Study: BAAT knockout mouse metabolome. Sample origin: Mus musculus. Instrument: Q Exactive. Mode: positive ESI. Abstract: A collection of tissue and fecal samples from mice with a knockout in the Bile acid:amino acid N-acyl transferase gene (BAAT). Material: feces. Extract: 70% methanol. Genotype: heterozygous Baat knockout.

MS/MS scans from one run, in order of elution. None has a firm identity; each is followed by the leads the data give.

{"spectrum": "F1", "charge_state": "1+", "rt_s": 339, "precursor": 625.3218, "mz": [625.321,607.311,589.305,500.239,499.232,482.228,464.217,422.207,415.181,414.178,377.169,346.191,329.172,301.155,299.140,299.062,239.094,225.043,180.102,167.055,83.085,55.054], "rel_int": [63,22,23,100,21,38,27,23,15,14,15,23,13,17,12,11,27,27,11,22,22,23], "ann": ["C33H45N4O8+ precursor","C33H43N4O7+ (H2O lost)","","C26H34N3O7+ (C7H11NO lost)","C28H35O8+ (C5H10N4 lost)","C26H32N3O6+ (C7H13NO2 lost)","C26H30N3O5+ (C7H15NO3 lost)","C24H28N3O4+","C17H27N4O8+","C22H26N2O6+•","","C22H24N3O+","C18H23N3O3+•","C17H21N2O3+","C17H19N2O3+","C10H11N4O7+","C15H13NO2+•","C13H7NO3+•","C10H14NO2+","","C6H11+","C4H7+"]}
Annotation: Ion C33H45N4O8+, likely [M+H]+ of C33H44N4O8; structure open. Likely class: Tetrapyrroles and derivatives. This scan alone may not settle the call.

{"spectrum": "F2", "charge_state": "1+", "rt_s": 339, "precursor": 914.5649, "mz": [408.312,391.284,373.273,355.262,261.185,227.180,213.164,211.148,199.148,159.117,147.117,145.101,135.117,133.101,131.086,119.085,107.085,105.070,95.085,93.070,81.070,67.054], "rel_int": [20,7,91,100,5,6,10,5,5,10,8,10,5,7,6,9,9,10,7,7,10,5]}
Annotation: Low-mass fragments fit 159.117 C12H15+, 147.117 C11H15+, 145.101 C11H13+, 135.117 C10H15+, 133.101 C10H13+, 131.086 C10H11+, 119.085 C9H11+, 107.085 C8H11+, 105.070 C8H9+, 95.085 C7H11+, 93.070 C7H9+, 81.070 C6H9+, 67.054 C5H7+. Formula: undetermined. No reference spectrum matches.

{"spectrum": "F3", "charge_state": "1+", "rt_s": 339, "precursor": 548.3247, "mz": [468.368,415.321,397.310,379.299,269.190,159.117,157.101,147.117,145.101,143.085,133.101,121.101,119.085,109.101,107.085,105.070,95.085,93.070,81.070,79.054,69.070,67.054], "rel_int": [77,53,100,36,9,15,13,9,19,8,9,12,12,23,18,13,18,9,27,10,10,12], "ann": ["C27H50NO5+ (SO3 lost)","","","","C19H25O+","C12H15+","C12H13+","C11H15+","C11H13+","C11H11+","C10H13+","C9H13+","C9H11+","C8H13+","C8H11+","C8H9+","C7H11+","C7H9+","C6H9+","C6H7+","C5H9+","C5H7+"]}
Annotation: Ion formula C27H50NO8S+; adduct and structure open. Likely class: Steroids and steroid derivatives.

{"spectrum": "F4", "charge_state": "1+", "rt_s": 341, "precursor": 633.2911, "mz": [601.262,573.270,546.844,508.153,492.213,460.188,432.191,414.183,391.110,386.187,344.139,330.162,297.121,279.112,269.124,267.114,265.133,251.117,136.076,122.060,91.054,69.070], "rel_int": [26,27,5,12,100,8,61,13,8,9,9,5,5,6,5,5,9,8,11,12,5,5], "ann": ["","C32H37N4O6+ (C2H4O2 lost)","","","C27H30N3O6+ (C7H11NO2 lost)","","C25H26N3O4+","C27H26O4+•","","C24H24N3O2+","C21H18N3O2+","","","C17H15N2O2+","C11H17N4O4+","C16H15N2O2+","C17H17N2O+","C16H15N2O+","C8H10NO+","C7H8NO+","C7H7+","C5H9+"]}
Annotation: Ion C34H41N4O8+, likely [M+H]+ of C34H40N4O8; structure open. Likely class: Tetrapyrroles and derivatives.
Candidates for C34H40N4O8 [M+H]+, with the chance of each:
C=CC1=C(C)C(CC2=NC(=C3c4[nH]c(CC5NC(=O)C(C)=C5CCO)c(C)c4C(=O)C3C(=O)OC)C(CCC(=O)O)C2C)NC1=O (in silico) 15%
COC(=O)C1C(=O)c2c([nH]c(Cc3[nH]c(C=O)c(C)c3CCO)c2C)C1=C1N=C(CC2NC(=O)C(C)=C2C)C(C)C1CCC(=O)O (in silico) 3%
none of these 82%

{"spectrum": "F5", "charge_state": "1+", "rt_s": 341, "precursor": 564.3196, "mz": [431.314,413.304,213.162,171.117,161.132,159.117,157.101,147.117,145.101,133.101,131.085,121.101,119.086,107.086,105.070,95.086,93.070,85.029,81.070,79.054,69.070,67.054], "rel_int": [67,100,10,11,9,19,9,12,14,11,11,12,20,13,16,24,15,10,17,12,9,13], "ann": ["","","","C13H15+","C12H17+","C12H15+","C12H13+","C11H15+","C11H13+","C10H13+","C10H11+","C9H13+","C9H11+","C8H11+","C8H9+","C7H11+","C7H9+","C4H5O2+","C6H9+","C6H7+","C5H9+","C5H7+"]}
Annotation: Ion C27H50NO9S+, likely [M+NH4]+ of C27H46O9S; structure open. Likely class: Steroids and steroid derivatives.

{"spectrum": "F6", "charge_state": "1+", "rt_s": 342, "precursor": 276.1989, "mz": [276.202,259.172,199.169,181.158,163.148,125.096,121.101,111.080,109.101,107.085,97.101,97.065,95.086,93.070,83.085,81.070,71.085,69.070,67.054,61.011,57.070,55.054], "rel_int": [13,100,14,30,42,8,14,7,6,23,21,12,13,14,31,22,6,26,8,39,12,25], "ann": ["C14H30NO2S+ precursor","C14H27O2S+ (NH3 lost)","C12H23O2+ (C2H7NS lost)","C12H21O+ (C2H9NOS lost)","C12H19+ (C2H11NO2S lost)","C8H13O+ (C6H17NOS lost)","C9H13+ (C5H17NO2S lost)","C7H11O+ (C7H19NOS lost)","C8H13+ (C6H17NO2S lost)","C8H11+ (C6H19NO2S lost)","C7H13+ (C7H17NO2S lost)","C6H9O+ (C8H21NOS lost)","C7H11+ (C7H19NO2S lost)","C7H9+ (C7H21NO2S lost)","C6H11+ (C8H19NO2S lost)","C6H9+ (C8H21NO2S lost)","C5H11+","C5H9+","C5H7+","C2H5S+","C4H9+","C4H7+"]}
Annotation: Tentative composition C14H30NO2S+. This scan alone may not settle the call.
Candidates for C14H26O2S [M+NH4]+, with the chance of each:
CCCCCCCCCC1CC(=O)OCCS1 (in silico) 10%
none of these 90%

{"spectrum": "F7", "charge_state": "1+", "rt_s": 343, "precursor": 387.2741, "mz": [369.241,351.230,295.226,277.216,173.096,147.116,135.117,133.101,121.101,119.085,109.101,107.086,105.070,97.101,95.085,93.070,81.070,79.054,71.086,69.070,67.054,55.054], "rel_int": [52,36,100,53,16,15,14,17,14,18,21,38,32,14,48,39,50,26,24,24,39,28], "ann": ["","","C18H31O3+ (C3H8O3 lost)","C18H29O2+ (C3H10O4 lost)","C12H13O+","C11H15+","C10H15+","C10H13+","C9H13+","C9H11+","C8H13+","C8H11+","C8H9+","C7H13+","C7H11+","C7H9+","C6H9+","C6H7+","C5H11+","C5H9+","C5H7+","C4H7+"]}
Annotation: Ion C21H39O6+, likely [M+H]+ of C21H38O6; structure open.

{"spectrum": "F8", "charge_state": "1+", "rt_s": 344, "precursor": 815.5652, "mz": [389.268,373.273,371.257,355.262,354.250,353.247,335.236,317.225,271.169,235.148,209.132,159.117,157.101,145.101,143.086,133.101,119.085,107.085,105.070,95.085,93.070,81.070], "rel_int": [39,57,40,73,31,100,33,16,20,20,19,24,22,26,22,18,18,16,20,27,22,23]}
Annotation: Low-mass fragments fit 159.117 C12H15+, 157.101 C12H13+, 145.101 C11H13+, 143.086 C11H11+, 133.101 C10H13+, 119.085 C9H11+, 107.085 C8H11+, 105.070 C8H9+, 95.085 C7H11+, 93.070 C7H9+, 81.070 C6H9+. Formula: undetermined. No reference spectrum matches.
